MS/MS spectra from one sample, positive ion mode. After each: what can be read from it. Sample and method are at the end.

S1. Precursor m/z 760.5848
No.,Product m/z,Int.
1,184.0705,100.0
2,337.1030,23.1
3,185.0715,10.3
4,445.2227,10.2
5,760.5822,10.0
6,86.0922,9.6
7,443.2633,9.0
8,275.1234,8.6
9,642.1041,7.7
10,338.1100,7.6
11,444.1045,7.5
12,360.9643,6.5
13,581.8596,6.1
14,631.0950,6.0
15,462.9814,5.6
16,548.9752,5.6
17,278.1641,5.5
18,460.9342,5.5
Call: The ion is C42H83NO8P+. RT 408 s.

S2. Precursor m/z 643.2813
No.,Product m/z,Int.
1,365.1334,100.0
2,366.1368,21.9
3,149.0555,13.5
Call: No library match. Tentative formulas, best first: C31H44N2NaO11+ 0.11. RT 436 s.

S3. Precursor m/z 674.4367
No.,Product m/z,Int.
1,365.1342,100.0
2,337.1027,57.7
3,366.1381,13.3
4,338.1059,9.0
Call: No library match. Tentative formulas, best first: C33H66NNaO9P+ 0.08. RT 593 s.

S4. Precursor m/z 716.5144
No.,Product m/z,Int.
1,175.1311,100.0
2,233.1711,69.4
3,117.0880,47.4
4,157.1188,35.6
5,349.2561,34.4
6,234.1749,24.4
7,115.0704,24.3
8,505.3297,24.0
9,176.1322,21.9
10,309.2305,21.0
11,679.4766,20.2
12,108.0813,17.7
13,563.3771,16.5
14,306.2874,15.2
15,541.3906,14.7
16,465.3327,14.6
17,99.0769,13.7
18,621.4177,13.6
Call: Ion formula probably C35H74NO13+. This spectrum alone may not be enough to confirm it. Much of the strong signal is not assigned to this ion. RT 599 s.

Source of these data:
Acquired on: maXis
Study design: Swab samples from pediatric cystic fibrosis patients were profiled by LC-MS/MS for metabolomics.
This injection: method: maXis LC-MS/MS; run type: blank
Study: Pediatric CF samples
MassIVE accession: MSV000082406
